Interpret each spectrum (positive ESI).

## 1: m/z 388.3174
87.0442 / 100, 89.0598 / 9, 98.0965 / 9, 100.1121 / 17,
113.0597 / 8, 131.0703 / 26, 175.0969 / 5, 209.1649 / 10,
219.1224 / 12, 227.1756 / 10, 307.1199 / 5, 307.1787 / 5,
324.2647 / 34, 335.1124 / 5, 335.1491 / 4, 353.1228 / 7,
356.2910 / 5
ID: C20H42N3O4+; most likely C20H41N3O4 as [M+H]+. No structure assigned. A better scan would help confirm this. Observed at 260 s.
Fragment ions: 87.0442 C4H7O2+ | 98.0965 C6H12N+ | 100.1121 C6H14N+ | 113.0597 C6H9O2+ | 131.0703 C6H11O3+ | 175.0969 C8H15O4+ | 209.1649 C12H21N2O+ (C8H21NO3 lost) | 227.1756 C12H23N2O2+ (C8H19NO2 lost) | 324.2647 C18H34N3O2+ (C2H8O2 lost) | 356.2910 C19H38N3O3+ (CH4O lost)

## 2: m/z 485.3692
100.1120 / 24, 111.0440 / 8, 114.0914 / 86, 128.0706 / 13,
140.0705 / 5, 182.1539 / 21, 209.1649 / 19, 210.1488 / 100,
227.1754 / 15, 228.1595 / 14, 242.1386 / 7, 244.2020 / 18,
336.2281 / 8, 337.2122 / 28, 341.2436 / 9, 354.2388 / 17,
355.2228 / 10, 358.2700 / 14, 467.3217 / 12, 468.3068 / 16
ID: C25H49N4O5+; most likely C25H48N4O5 as [M+H]+. No structure assigned. A better scan would help confirm this. Observed at 270 s.
Fragment ions: 100.1120 C6H14N+ | 111.0440 C6H7O2+ | 114.0914 C6H12NO+ | 128.0706 C6H10NO2+ | 140.0705 C7H10NO2+ | 182.1539 C11H20NO+ | 209.1649 C12H21N2O+ | 210.1488 C12H20NO2+ | 227.1754 C12H23N2O2+ | 228.1595 C12H22NO3+ | 242.1386 C12H20NO4+ | 244.2020 C12H26N3O2+ | 341.2436 C18H33N2O4+ (C7H16N2O lost) | 354.2388 C18H32N3O4+ (C7H17NO lost) | 355.2228 C18H31N2O5+ (C7H18N2 lost) | 358.2700 C18H36N3O4+ (C7H13NO lost)

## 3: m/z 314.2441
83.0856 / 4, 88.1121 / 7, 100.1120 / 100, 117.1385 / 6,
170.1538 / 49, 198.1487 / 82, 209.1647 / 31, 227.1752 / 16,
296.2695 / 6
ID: C16H32N3O3+; most likely C16H31N3O3 as [M+H]+. No structure assigned. A better scan would help confirm this. Observed at 272 s.
Fragment ions: 83.0856 C6H11+ | 88.1121 C5H14N+ | 100.1120 C6H14N+ | 117.1385 C6H17N2+ (C10H15NO3 lost) | 170.1538 C10H20NO+ (C6H12N2O2 lost) | 198.1487 C11H20NO2+ (C5H12N2O lost) | 209.1647 C12H21N2O+ (C4H11NO2 lost) | 227.1752 C12H23N2O2+ (C4H9NO lost)

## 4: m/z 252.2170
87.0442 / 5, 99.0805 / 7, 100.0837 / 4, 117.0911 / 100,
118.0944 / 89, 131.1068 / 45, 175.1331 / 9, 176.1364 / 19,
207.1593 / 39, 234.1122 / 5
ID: C12H30NO4+; most likely C12H26O4 as [M+NH4]+. No structure assigned. Observed at 277 s.
Fragment ions: 87.0442 C4H7O2+ (C8H23NO2 lost) | 99.0805 C6H11O+ (C6H19NO3 lost) | 117.0911 C6H13O2+ (C6H17NO2 lost) | 131.1068 C7H15O2+ (C5H15NO2 lost) | 175.1331 C9H19O3+ (C3H11NO lost) | 207.1593 C10H23O4+ (C2H7N lost)

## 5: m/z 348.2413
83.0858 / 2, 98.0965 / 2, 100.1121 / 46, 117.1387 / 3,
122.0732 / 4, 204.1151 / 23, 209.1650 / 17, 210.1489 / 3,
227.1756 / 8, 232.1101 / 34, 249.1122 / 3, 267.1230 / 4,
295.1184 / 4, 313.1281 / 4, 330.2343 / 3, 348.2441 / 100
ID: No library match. No confident formula. By mass alone: 117.1387 C6H17N2+, 100.1121 C6H14N+, 83.0858 C6H11+. Observed at 278 s.

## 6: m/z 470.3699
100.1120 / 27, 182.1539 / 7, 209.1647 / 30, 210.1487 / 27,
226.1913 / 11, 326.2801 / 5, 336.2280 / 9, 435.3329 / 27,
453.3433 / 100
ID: Tentatively O=C1CCCCC(=O)NCCCCCCNC(=O)CCCCC(=O)NCCCCCCN1 (C24H44N4O4, [M+NH4]+). Observed at 278 s.
Fragment ions: 100.1120 C6H14N+ | 182.1539 C11H20NO+ | 209.1647 C12H21N2O+ | 210.1487 C12H20NO2+ | 226.1913 C12H24N3O+ | 326.2801 C18H36N3O2+ (C6H12N2O2 lost) | 435.3329 C24H43N4O3+ (H2O + NH3 lost) | 453.3433 C24H45N4O4+ (NH3 lost)
Structure candidates for C24H44N4O4 [M+NH4]+, most likely first: O=C1CCCCC(=O)NCCCCCCNC(=O)CCCCC(=O)NCCCCCCN1 0.68 | other 0.32

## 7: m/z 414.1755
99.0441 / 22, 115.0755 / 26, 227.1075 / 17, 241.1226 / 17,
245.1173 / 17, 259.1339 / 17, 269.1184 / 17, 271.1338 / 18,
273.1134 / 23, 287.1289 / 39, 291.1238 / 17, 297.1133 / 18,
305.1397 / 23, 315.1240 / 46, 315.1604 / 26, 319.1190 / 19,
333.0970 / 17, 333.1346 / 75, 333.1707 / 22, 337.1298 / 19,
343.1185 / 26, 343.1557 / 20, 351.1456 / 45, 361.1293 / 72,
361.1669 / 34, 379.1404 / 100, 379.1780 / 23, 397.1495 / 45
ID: C19H28NO9+; most likely C19H24O9 as [M+NH4]+. No structure assigned. Observed at 280 s.

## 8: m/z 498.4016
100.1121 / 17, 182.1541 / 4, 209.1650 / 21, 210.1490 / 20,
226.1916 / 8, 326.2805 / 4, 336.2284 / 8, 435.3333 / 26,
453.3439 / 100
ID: Best ion formula, uncertain: C25H56NO8+. This spectrum alone may not be enough to confirm it. Observed at 285 s.

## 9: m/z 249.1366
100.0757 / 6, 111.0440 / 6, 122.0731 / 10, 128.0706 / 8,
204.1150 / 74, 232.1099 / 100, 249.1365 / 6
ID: C11H22ClN2O2+; most likely C11H21ClN2O2 as [M+H]+. No structure assigned. Observed at 288 s.
Fragment ions: 100.0757 C5H10NO+ (C6H12ClNO lost) | 111.0440 C6H7O2+ (C5H15ClN2 lost) | 122.0731 C5H13ClN+ (C6H9NO2 lost) | 128.0706 C6H10NO2+ (C5H12ClN lost) | 204.1150 C10H19ClNO+ (CH3NO lost) | 232.1099 C11H19ClNO2+ (NH3 lost) | 249.1365 precursor
Structure candidates for C11H21ClN2O2 [M+H]+, most likely first: NC(=O)CCCCC(=O)NCCCCCCl (in silico) 0.21 | other 0.79

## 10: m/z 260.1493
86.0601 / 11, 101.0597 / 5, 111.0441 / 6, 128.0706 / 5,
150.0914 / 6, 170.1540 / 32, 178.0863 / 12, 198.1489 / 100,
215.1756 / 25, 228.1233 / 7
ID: C12H22NO5+; most likely C12H21NO5 as [M+H]+. No structure assigned. Observed at 291 s.
Fragment ions: 86.0601 C4H8NO+ (C8H14O4 lost) | 101.0597 C5H9O2+ (C7H13NO3 lost) | 111.0441 C6H7O2+ (C6H15NO3 lost) | 128.0706 C6H10NO2+ (C6H12O3 lost) | 150.0914 C9H12NO+ (C3H10O4 lost) | 170.1540 C10H20NO+ (C2H2O4 lost) | 178.0863 C10H12NO2+ (C2H10O3 lost) | 198.1489 C11H20NO2+ (CH2O3 lost) | 228.1233 C11H18NO4+ (CH4O lost)
Structure candidates for C12H21NO5 [M+H]+, most likely first: O=C(O)CCCCCCC(=O)NCCCC(=O)O (in silico) 0.10 | other 0.90

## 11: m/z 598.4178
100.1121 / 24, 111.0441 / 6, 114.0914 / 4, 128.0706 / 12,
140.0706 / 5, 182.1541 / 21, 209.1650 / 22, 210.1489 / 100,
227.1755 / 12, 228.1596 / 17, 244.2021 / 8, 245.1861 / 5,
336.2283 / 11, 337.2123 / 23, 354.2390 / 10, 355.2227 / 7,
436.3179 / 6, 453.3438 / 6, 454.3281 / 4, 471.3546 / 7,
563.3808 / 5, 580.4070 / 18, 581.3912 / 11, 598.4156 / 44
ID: C30H56N5O7+; most likely C30H55N5O7 as [M+H]+. No structure assigned. Observed at 296 s.
Fragment ions: 100.1121 C6H14N+ | 111.0441 C6H7O2+ | 114.0914 C6H12NO+ | 128.0706 C6H10NO2+ | 140.0706 C7H10NO2+ | 182.1541 C11H20NO+ | 209.1650 C12H21N2O+ | 210.1489 C12H20NO2+ | 227.1755 C12H23N2O2+ | 228.1596 C12H22NO3+ | 244.2021 C12H26N3O2+ | 245.1861 C12H25N2O3+ | 336.2283 C18H30N3O3+ | 337.2123 C18H29N2O4+ | 354.2390 C18H32N3O4+ | 355.2227 C18H31N2O5+ | 436.3179 C24H42N3O4+ (C6H14N2O3 lost) | 453.3438 C24H45N4O4+ (C6H11NO3 lost) | 454.3281 C24H44N3O5+ (C6H12N2O2 lost) | 471.3546 C24H47N4O5+ (C6H9NO2 lost) | 563.3808 C30H51N4O6+ (H2O + NH3 lost) | 580.4070 C30H54N5O6+ (H2O lost) | 581.3912 C30H53N4O7+ (NH3 lost) | 598.4156 precursor

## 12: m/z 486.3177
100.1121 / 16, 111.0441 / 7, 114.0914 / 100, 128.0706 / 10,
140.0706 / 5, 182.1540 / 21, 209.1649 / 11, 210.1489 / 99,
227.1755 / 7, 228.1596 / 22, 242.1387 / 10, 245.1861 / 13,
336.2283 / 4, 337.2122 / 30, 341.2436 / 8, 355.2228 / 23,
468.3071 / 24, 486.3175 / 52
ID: Tentatively O=C(O)CCCCCNC(=O)CCCCCNC(=O)CCCCCNC(=O)CCCCC(=O)O or a related isomer (C24H43N3O7, [M+H]+). Class: Carboxylic acids and derivatives. Observed at 298 s.
Fragment ions: 100.1121 C6H14N+ | 111.0441 C6H7O2+ | 114.0914 C6H12NO+ | 128.0706 C6H10NO2+ | 140.0706 C7H10NO2+ | 182.1540 C11H20NO+ | 209.1649 C12H21N2O+ | 210.1489 C12H20NO2+ | 227.1755 C12H23N2O2+ | 228.1596 C12H22NO3+ | 242.1387 C12H20NO4+ | 245.1861 C12H25N2O3+ | 336.2283 C18H30N3O3+ (C6H14O4 lost) | 337.2122 C18H29N2O4+ (C6H15NO3 lost) | 341.2436 C18H33N2O4+ (C6H11NO3 lost) | 355.2228 C18H31N2O5+ (C6H13NO2 lost) | 468.3071 C24H42N3O6+ (H2O lost) | 486.3175 precursor
Structure candidates for C24H43N3O7 [M+H]+, most likely first: O=C(O)CCCCCNC(=O)CCCCCNC(=O)CCCCCNC(=O)CCCCC(=O)O 0.18 | other 0.82

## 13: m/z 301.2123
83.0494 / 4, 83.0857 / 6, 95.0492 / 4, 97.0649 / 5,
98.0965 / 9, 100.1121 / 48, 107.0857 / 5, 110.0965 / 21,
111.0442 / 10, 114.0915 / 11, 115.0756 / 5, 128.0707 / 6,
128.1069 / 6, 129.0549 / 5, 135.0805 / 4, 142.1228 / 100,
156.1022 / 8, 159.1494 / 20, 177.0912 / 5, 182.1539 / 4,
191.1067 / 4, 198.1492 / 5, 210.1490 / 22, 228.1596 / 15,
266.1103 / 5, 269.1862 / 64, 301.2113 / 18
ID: C15H29N2O4+; most likely C15H28N2O4 as [M+H]+. No structure assigned. Observed at 299 s.
Fragment ions: 83.0494 C5H7O+ | 83.0857 C6H11+ | 95.0492 C6H7O+ | 97.0649 C6H9O+ | 98.0965 C6H12N+ | 100.1121 C6H14N+ | 107.0857 C8H11+ (C7H18N2O4 lost) | 110.0965 C7H12N+ (C8H17NO4 lost) | 111.0442 C6H7O2+ (C9H22N2O2 lost) | 114.0915 C6H12NO+ (C9H17NO3 lost) | 115.0756 C6H11O2+ (C9H18N2O2 lost) | 128.0707 C6H10NO2+ (C9H19NO2 lost) | 128.1069 C7H14NO+ (C8H15NO3 lost) | 129.0549 C6H9O3+ (C9H20N2O lost) | 135.0805 C9H11O+ (C6H18N2O3 lost) | 142.1228 C8H16NO+ (C7H13NO3 lost) | 156.1022 C8H14NO2+ (C7H15NO2 lost) | 159.1494 C8H19N2O+ (C7H10O3 lost) | 182.1539 C11H20NO+ (C4H9NO3 lost) | 191.1067 C12H15O2+ (C3H14N2O2 lost) | 198.1492 C11H20NO2+ (C4H9NO2 lost) | 210.1490 C12H20NO2+ (C3H9NO2 lost) | 228.1596 C12H22NO3+ (C3H7NO lost) | 269.1862 C14H25N2O3+ (CH4O lost) | 301.2113 precursor

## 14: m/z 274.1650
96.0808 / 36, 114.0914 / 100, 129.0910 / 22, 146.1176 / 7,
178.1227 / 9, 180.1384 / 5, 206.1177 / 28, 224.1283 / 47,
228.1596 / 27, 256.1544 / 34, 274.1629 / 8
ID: Tentatively 6-[(6-methoxy-6-oxohexyl)amino]-6-oxohexanoic acid, COC(=O)CCCCCNC(=O)CCCCC(=O)O (C13H23NO5, [M+H]+). Observed at 300 s.
Fragment ions: 96.0808 C6H10N+ (C7H14O5 lost) | 114.0914 C6H12NO+ (C7H12O4 lost) | 129.0910 C7H13O2+ (C6H11NO3 lost) | 146.1176 C7H16NO2+ (C6H8O3 lost) | 178.1227 C11H16NO+ (C2H8O4 lost) | 180.1384 C11H18NO+ (C2H6O4 lost) | 206.1177 C12H16NO2+ (CH8O3 lost) | 224.1283 C12H18NO3+ (CH6O2 lost) | 228.1596 C12H22NO3+ (CH2O2 lost) | 256.1544 C13H22NO4+ (H2O lost) | 274.1629 precursor
Structure candidates for C13H23NO5 [M+H]+, most likely first: 6-[(6-methoxy-6-oxohexyl)amino]-6-oxohexanoic acid, COC(=O)CCCCCNC(=O)CCCCC(=O)O 0.67 | other 0.33

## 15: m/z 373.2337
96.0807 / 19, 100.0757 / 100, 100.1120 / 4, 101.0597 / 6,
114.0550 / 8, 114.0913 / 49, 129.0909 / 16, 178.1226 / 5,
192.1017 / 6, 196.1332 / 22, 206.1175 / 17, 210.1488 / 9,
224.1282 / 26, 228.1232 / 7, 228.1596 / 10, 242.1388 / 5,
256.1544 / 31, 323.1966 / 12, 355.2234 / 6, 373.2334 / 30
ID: Tentatively O=C(O)CCCCNC(=O)CCCCCCC(=O)NCCCCC(=O)O or a related isomer (C18H32N2O6, [M+H]+). Observed at 302 s.
Fragment ions: 96.0807 C6H10N+ | 100.0757 C5H10NO+ | 100.1120 C6H14N+ | 101.0597 C5H9O2+ | 114.0550 C5H8NO2+ | 114.0913 C6H12NO+ | 129.0909 C7H13O2+ | 178.1226 C11H16NO+ (C7H17NO5 lost) | 192.1017 C11H14NO2+ (C7H19NO4 lost) | 196.1332 C11H18NO2+ (C7H15NO4 lost) | 210.1488 C12H20NO2+ (C6H13NO4 lost) | 224.1282 C12H18NO3+ (C6H15NO3 lost) | 228.1232 C11H18NO4+ (C7H15NO2 lost) | 228.1596 C12H22NO3+ (C6H11NO3 lost) | 242.1388 C12H20NO4+ (C6H13NO2 lost) | 256.1544 C13H22NO4+ (C5H11NO2 lost) | 323.1966 C17H27N2O4+ (CH6O2 lost) | 355.2234 C18H31N2O5+ (H2O lost) | 373.2334 precursor

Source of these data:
Source given for the study: environmental samples
Mass spectrometer: Q Exactive
Study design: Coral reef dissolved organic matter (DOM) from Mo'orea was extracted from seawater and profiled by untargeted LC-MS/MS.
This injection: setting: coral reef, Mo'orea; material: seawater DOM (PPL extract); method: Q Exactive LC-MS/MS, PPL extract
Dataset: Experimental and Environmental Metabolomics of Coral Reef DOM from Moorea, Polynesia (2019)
